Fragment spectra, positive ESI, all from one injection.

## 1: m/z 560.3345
strong (>30%): 104.107 [C5H14NO+] 184.074 [C5H15NO4P+] 542.323 [C28H49NO7P+ (loss of H2O)]
medium (5-30%): 86.097 [C5H12N+] 169.103 543.329 544.332 560.339 [C28H51NO8P+ precursor]
weak (<5%): 166.048 542.250 545.346
Interpretation: Probably LPC 20:4;O, C28H50NO8P, as [M+H]+. It comes off at 393 s.

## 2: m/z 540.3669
strong (>30%): 184.074 [C5H15NO4P+] 540.367 [C26H55NO8P+ precursor]
medium (5-30%): 104.107 [C5H14NO+]
weak (<5%): 124.997 185.082 258.106 264.269 [C18H34N+] 327.292 339.293 481.206 522.354 [C26H53NO7P+ (loss of H2O)] 538.348
Interpretation: Likely formula C26H54NO8P ([M+H]+, ion C26H55NO8P+). Class: Glycerophospholipids. It comes off at 393 s.

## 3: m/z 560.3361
strong (>30%): 104.107 [C5H14NO+] 184.075 [C12H10NO+] 542.324 [C28H49NO7P+ (loss of H2O)]
medium (5-30%): 115.074 185.077 524.307 543.334 544.344
weak (<5%): 135.113 161.109 211.146 [C9H24O3P+] 286.149 347.154 527.320 558.349
Interpretation: A weak lead: PC 20:3, C28H50NO8P, [M+H]+. A better scan would help confirm this. It comes off at 394 s.

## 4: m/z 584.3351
strong (>30%): 104.108 184.074 [C5H15NO4P+] 566.324 [C30H49NO7P+ (loss of H2O)] 567.330
medium (5-30%): 86.095 102.067 125.002 131.085 185.077 489.245 568.338 569.341 581.257 582.285 584.340 [C30H51NO8P+ precursor]
weak (<5%): 80.023 143.042 377.135
Interpretation: Likely formula C30H50NO8P ([M+H]+, ion C30H51NO8P+). Class: Glycerophospholipids. It comes off at 394 s.

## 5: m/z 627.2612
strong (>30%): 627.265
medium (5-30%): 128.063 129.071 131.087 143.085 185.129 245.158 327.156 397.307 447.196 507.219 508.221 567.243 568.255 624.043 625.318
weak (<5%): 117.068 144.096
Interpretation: Ion formula probably C28H44NaO14+. A better scan would help confirm this. It comes off at 395 s.

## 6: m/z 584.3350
strong (>30%): 104.108 [C5H14NO+] 184.074 [C5H15NO4P+] 566.323 [C30H49NO7P+ (loss of H2O)]
medium (5-30%): 86.095 [C5H12N+] 125.001 [C2H6O4P+] 184.044 264.898 372.988 523.238 548.315 [C30H47NO6P+ (loss of 2 H2O)] 567.324 568.337 581.263 582.312 584.341 [C30H51NO8P+ precursor]
weak (<5%): 140.057 217.126 317.162
Interpretation: Ion formula probably C30H51NO8P+. A better scan would help confirm this. It comes off at 395 s.

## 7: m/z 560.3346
strong (>30%): 104.108 184.074 [C5H15NO4P+] 542.324 [C28H49NO7P+ (loss of H2O)]
medium (5-30%): 86.095 125.000 [C2H6O4P+] 185.075 543.327 544.334 560.335 [C28H51NO8P+ precursor]
weak (<5%): 105.109 186.082 503.276 [C25H44O8P+ (loss of C3H7N)]
Interpretation: Probably LPC 20:4;O, C28H50NO8P, as [M+H]+. It comes off at 396 s.

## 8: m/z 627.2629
strong (>30%): 627.263 [C28H44NaO14+ precursor]
medium (5-30%): 129.070 [C10H9+] 143.086 [C11H11+] 185.133 [C14H17+] 246.157 263.167 447.195 507.223 [C26H35O10+ (loss of C2H9NaO4)] 567.245 [C28H39O12+ (loss of H5NaO2)] 568.247 624.029
weak (<5%): 128.063 130.072 142.076 242.952 387.171 569.244 625.346
Interpretation: Ion formula probably C28H44NaO14+. It comes off at 396 s.

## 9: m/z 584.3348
strong (>30%): 184.073 [C5H15NO4P+]
medium (5-30%): 86.097 [C5H12N+] 104.106 [C5H14NO+] 124.999 [C2H6O4P+] 146.983 175.037 [C3H12O6P+] 270.028 301.124 303.194 319.129 416.171 461.216 509.282 523.238 550.315 566.332 568.344 568.441
Interpretation: Ion formula probably C30H51NO8P+. Class: Glycerophospholipids. It comes off at 396 s.

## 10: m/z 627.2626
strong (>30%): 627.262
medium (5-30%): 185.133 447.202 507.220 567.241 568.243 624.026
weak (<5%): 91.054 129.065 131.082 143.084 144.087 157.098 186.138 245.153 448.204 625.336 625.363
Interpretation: Ion formula probably C28H44NaO14+. A better scan would help confirm this. It comes off at 397 s.

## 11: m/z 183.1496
strong (>30%): 156.139 [C9H18NO+ (loss of HCN)] 183.152
medium (5-30%): 85.069 99.041 109.107 113.963 139.070 141.960 159.976
weak (<5%): 84.960 96.938 134.929 141.031 161.905 165.126
Interpretation: Likely formula C10H18N2O ([M+H]+, ion C10H19N2O+). A better scan would help confirm this. It comes off at 397 s.

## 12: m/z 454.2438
strong (>30%): 214.159 [C15H20N+]
medium (5-30%): 91.058 94.065 [C6H8N+] 131.083 144.081 [C10H10N+] 157.009 158.115 181.028 193.163 195.122 [C8H19O5+] 335.152 [C21H21NO3+•] 339.018 344.143 353.241 373.280 433.203 439.264 454.240 [C23H36NO8+ precursor]
Interpretation: Ion formula probably C23H36NO8+. It comes off at 398 s.

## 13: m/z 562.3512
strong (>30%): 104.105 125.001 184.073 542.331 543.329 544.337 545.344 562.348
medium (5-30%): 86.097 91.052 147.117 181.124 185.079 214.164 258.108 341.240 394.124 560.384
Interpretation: Ion formula C28H53NO8P+; adduct and structure open. It comes off at 398 s.

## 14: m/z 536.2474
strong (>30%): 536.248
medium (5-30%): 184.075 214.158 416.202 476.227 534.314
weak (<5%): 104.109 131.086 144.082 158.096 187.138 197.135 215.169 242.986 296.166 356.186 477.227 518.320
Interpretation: Losses from the precursor: C2H4O2 to 476.227. Fragments with one fitting formula: 158.096 C11H12N+, 131.086 C10H11+. No confident formula. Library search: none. It comes off at 400 s.

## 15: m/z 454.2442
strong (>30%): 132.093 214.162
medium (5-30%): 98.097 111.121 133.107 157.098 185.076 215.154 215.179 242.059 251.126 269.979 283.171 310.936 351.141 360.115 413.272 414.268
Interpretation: Fragments with one fitting formula: 157.098 C7H13N2O2+, 98.097 C6H12N+. No confident formula. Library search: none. It comes off at 400 s.

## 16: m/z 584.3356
strong (>30%): 184.074 [C5H15NO4P+] 566.323 [C30H49NO7P+ (loss of H2O)]
medium (5-30%): 104.108 125.004 166.061 185.073 567.325 568.331 584.338 [C30H51NO8P+ precursor]
weak (<5%): 106.112 119.089 228.976 258.116 542.064 566.501
Interpretation: Likely formula C30H50NO8P ([M+H]+, ion C30H51NO8P+). It comes off at 401 s.

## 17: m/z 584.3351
strong (>30%): 104.107 [C5H14NO+] 184.073 [C5H15NO4P+] 566.324 [C30H49NO7P+ (loss of H2O)]
medium (5-30%): 86.098 117.071 131.085 [C10H11+] 162.075 166.063 [C5H13NO3P+] 256.098 [C15H14NO3+] 273.268 291.163 396.883 492.182 548.317 567.338 568.330
weak (<5%): 344.227 497.396
Interpretation: A weak lead: PC 22:5, C30H50NO8P, [M+H]+. A better scan would help confirm this. It comes off at 402 s.

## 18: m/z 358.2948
strong (>30%): 85.028 [C4H5O2+] 358.294 [C20H40NO4+ precursor]
medium (5-30%): 81.070 [C6H9+] 97.065 [C6H9O+] 144.101 182.088 197.192 299.219 341.249
weak (<5%): 93.070 [C7H9+] 122.029 130.965 147.046 259.913 263.155 265.966 303.100 340.830
Interpretation: Ion formula probably C20H40NO4+. A better scan would help confirm this. It comes off at 406 s.

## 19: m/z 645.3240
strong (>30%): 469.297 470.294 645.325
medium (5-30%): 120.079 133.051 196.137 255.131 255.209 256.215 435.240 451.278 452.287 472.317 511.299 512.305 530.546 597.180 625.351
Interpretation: Ion formula C33H50NaO11+; adduct and structure open. A better scan would help confirm this. It comes off at 406 s.

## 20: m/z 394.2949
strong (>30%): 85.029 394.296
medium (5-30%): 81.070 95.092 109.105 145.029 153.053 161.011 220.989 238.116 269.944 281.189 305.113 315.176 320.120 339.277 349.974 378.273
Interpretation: Ion formula probably C23H40NO4+. It comes off at 407 s.

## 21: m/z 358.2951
strong (>30%): 85.029 [C4H5O2+] 358.295 [C20H40NO4+ precursor]
medium (5-30%): 299.227
weak (<5%): 85.102 99.110 128.081 197.189 287.351 299.149 300.301 303.183
Interpretation: Ion formula probably C20H40NO4+. It comes off at 409 s.

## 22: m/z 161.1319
strong (>30%): 119.085 [C9H11+ (loss of C3H6)] 161.134 [C12H17+ precursor]
medium (5-30%): 105.069
weak (<5%): 91.046 106.076 109.103 150.059
Interpretation: Ion formula C12H17+; adduct and structure open. A better scan would help confirm this. It comes off at 412 s.
Chance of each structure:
  1-[4-(2-methylpropyl)phenyl]ethan-1-ol, CC(C)Cc1ccc(C(C)O)cc1 as [M+H-H2O]+: 30%
  1-ethenyl-4-(2-methylpropyl)benzene, C=Cc1ccc(CC(C)C)cc1 as [M+H]+: 3%
  other: 67%

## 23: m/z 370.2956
strong (>30%): 85.028 [C4H5O2+] 370.294 [C21H40NO4+ precursor]
medium (5-30%): 311.226
weak (<5%): 77.009 94.035 94.070 101.060 [C5H9O2+] 133.066 164.927 191.180 [C14H23+ (loss of C7H17NO4)] 268.262 300.110
Interpretation: Ion formula C21H40NO4+; adduct and structure open. A better scan would help confirm this. It comes off at 413 s.

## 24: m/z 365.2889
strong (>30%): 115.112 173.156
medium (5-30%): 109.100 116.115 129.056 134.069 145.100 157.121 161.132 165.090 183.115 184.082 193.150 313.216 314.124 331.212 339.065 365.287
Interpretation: Ion formula probably C19H41O6+. A better scan would help confirm this. It comes off at 416 s.

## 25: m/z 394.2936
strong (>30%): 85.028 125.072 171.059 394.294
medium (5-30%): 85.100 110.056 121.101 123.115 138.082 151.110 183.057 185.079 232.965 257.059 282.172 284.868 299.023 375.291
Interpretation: Ion formula probably C21H41NNaO4+. Another ion of the same compound would help confirm this. It comes off at 416 s.

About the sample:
Source: Homo sapiens
MS platform: maXis 4G
Study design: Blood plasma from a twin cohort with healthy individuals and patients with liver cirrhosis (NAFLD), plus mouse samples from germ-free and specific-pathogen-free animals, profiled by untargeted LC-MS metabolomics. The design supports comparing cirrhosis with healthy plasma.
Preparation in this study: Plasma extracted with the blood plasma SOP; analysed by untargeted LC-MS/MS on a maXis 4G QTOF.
Clinical group: healthy
Material: blood plasma
Title: Nobel twin study blood plasma
